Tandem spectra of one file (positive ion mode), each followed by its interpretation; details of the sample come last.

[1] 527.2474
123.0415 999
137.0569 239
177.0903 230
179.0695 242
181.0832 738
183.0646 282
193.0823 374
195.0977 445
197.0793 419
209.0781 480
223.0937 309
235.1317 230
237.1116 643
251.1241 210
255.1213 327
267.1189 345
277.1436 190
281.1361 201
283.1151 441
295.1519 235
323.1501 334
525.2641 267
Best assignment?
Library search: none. Ranked ion formulas (unconfirmed): C24H40NaO11+, score 0.11. It comes off at 765 s.

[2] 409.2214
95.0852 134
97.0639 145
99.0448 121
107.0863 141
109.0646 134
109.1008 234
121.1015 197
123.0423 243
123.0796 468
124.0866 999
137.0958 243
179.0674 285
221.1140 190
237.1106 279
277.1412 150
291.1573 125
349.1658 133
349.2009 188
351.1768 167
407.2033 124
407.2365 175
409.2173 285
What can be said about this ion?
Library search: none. No formula scored well. Precursor loses C2H4O2 to 349.2009. Small ions: 107.0863 C8H11+. It comes off at 668 s.

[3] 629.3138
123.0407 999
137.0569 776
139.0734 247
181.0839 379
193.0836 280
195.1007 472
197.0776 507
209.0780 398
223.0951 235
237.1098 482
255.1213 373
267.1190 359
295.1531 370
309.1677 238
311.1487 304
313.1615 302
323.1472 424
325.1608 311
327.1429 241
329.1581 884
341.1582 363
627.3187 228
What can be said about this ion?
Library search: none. Ranked ion formulas (unconfirmed): C29H50NaO13+, score 0.11. It comes off at 748 s.

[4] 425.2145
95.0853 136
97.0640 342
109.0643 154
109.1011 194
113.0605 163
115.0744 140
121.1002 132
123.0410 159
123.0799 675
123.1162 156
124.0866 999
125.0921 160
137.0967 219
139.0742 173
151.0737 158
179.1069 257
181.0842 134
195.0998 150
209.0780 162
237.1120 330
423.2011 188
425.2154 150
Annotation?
Tentative composition C20H34NaO8+. This spectrum alone may not be enough to confirm it. (p = 0.68). It comes off at 678 s.
Assigned peaks: 95.0853 C7H11+; 109.0643 C7H9O+; 109.1011 C8H13+; 113.0605 C6H9O2+; 115.0744 C6H11O2+; 123.1162 C9H15+; 425.2154 C20H34NaO8+ (precursor)

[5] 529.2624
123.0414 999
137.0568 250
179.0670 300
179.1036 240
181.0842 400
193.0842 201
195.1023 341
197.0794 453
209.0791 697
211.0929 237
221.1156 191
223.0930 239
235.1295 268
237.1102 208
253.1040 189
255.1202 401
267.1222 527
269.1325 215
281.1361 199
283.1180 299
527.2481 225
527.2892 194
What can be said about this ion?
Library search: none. Ranked ion formulas (unconfirmed): C24H42NaO11+, score 0.11. It comes off at 748 s.

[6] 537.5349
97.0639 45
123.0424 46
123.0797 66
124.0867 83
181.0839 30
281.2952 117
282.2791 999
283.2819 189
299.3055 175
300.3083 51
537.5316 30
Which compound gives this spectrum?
[M+H]+ of C34H68N2O2; a weak lead is N-[2-(hexadecanoylamino)ethyl]hexadecanamide, CCCCCCCCCCCCCCCC(=O)NCCNC(=O)CCCCCCCCCCCCCCC or something close to it. (p = 0.64). It comes off at 686 s.
Ranked candidates for C34H68N2O2 [M+H]+: N-[2-(hexadecanoylamino)ethyl]hexadecanamide, CCCCCCCCCCCCCCCC(=O)NCCNC(=O)CCCCCCCCCCCCCCC: 0.64; other: 0.36
Assigned peaks: 97.0639 C6H9O+; 281.2952 C18H37N2+; 282.2791 C18H36NO+; 299.3055 C18H39N2O+; 537.5316 C34H69N2O2+ (precursor)

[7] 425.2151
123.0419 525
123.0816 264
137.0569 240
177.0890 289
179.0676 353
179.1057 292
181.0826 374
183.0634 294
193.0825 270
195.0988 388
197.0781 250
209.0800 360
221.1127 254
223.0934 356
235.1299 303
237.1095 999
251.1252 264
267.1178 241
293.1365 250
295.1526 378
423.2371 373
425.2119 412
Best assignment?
C20H34NaO8+; most likely C20H34O8 as [M+Na]+. No structure assigned. (p = 0.88). It comes off at 740 s.
Assigned peaks: 221.1127 C11H18NaO3+; 293.1365 C14H22NaO5+; 425.2119 C20H34NaO8+ (precursor)

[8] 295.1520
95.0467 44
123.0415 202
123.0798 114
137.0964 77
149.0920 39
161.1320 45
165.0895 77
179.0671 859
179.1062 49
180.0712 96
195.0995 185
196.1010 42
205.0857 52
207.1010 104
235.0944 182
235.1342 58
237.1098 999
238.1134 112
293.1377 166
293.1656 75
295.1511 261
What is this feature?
Tentative composition C14H24NaO5+. (p = 0.80). It comes off at 740 s.
Ranked candidates for C14H24O5 [M+Na]+: 1,2-bis[(4S)-2,2-dimethyl-1,3-dioxolan-4-yl]but-3-en-2-ol, C=CC(O)(CC1COC(C)(C)O1)C1COC(C)(C)O1: 0.16; other: 0.84
Assigned peaks: 95.0467 C4H8NaO+; 161.1320 C12H17+; 235.0944 C11H16NaO4+ (loss of C3H8O)

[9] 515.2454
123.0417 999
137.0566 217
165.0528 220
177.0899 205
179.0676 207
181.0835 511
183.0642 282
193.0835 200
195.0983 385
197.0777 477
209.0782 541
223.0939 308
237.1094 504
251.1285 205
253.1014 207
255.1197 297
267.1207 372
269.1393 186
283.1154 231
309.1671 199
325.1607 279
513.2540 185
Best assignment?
Tentative composition C21H35N6O9+. This spectrum alone may not be enough to confirm it. (p = 0.68). It comes off at 743 s.

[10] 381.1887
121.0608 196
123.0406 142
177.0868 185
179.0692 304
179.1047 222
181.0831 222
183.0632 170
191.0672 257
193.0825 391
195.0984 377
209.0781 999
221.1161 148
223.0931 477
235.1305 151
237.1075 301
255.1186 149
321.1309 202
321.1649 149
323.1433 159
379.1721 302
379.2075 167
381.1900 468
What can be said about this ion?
C18H30NaO7+; most likely C18H30O7 as [M+Na]+. No structure assigned. A better scan would help confirm this. (p = 0.76). It comes off at 759 s.
Assigned peaks: 191.0672 C9H12NaO3+; 321.1309 C15H22NaO6+ (loss of C3H8O); 321.1649 C16H26NaO5+ (loss of C2H4O2); 323.1433 C15H24NaO6+ (loss of C3H6O); 381.1900 C18H30NaO7+ (precursor)

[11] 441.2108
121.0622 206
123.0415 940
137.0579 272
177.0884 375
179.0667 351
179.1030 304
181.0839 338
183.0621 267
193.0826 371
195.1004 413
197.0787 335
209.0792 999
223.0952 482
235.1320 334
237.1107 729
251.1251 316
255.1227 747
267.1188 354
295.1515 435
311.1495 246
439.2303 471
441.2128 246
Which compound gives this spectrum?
C20H34NaO9+; most likely C20H34O9 as [M+Na]+. No structure assigned. A better scan would help confirm this. (p = 0.76). It comes off at 764 s.

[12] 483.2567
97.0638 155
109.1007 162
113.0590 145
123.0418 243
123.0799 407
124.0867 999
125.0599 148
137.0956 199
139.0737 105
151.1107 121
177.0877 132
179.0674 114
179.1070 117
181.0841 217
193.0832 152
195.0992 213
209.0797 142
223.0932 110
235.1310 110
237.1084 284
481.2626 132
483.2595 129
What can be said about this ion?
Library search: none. Ranked ion formulas (unconfirmed): C23H40NaO9+, score 0.13. It comes off at 661 s.

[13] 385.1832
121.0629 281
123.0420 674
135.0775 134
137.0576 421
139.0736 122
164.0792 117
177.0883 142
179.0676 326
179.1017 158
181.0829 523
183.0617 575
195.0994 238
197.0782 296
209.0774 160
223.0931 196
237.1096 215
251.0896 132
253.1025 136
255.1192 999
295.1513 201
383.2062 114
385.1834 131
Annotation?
Tentative composition C17H30NaO8+. (p = 0.60). It comes off at 741 s.
Assigned peaks: 135.0775 C7H12NaO+; 251.0896 C11H16NaO5+; 253.1025 C11H18NaO5+; 385.1834 C17H30NaO8+ (precursor)

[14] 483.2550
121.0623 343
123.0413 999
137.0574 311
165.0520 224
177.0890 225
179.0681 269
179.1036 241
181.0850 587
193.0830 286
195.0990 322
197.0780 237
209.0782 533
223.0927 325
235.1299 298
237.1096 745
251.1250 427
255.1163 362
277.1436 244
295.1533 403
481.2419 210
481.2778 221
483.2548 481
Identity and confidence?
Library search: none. Ranked ion formulas (unconfirmed): C23H40NaO9+, score 0.10. It comes off at 754 s.

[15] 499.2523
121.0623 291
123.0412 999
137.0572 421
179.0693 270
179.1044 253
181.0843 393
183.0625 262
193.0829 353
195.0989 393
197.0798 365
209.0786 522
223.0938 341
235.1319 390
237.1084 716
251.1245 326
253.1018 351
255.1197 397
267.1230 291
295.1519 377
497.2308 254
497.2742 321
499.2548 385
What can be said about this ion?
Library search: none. Ranked ion formulas (unconfirmed): C23H40NaO10+, score 0.11. It comes off at 746 s.

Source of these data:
Mass spectrometer: maXis
Method: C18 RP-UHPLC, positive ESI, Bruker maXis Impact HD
Run type: blank
Title: feeding study
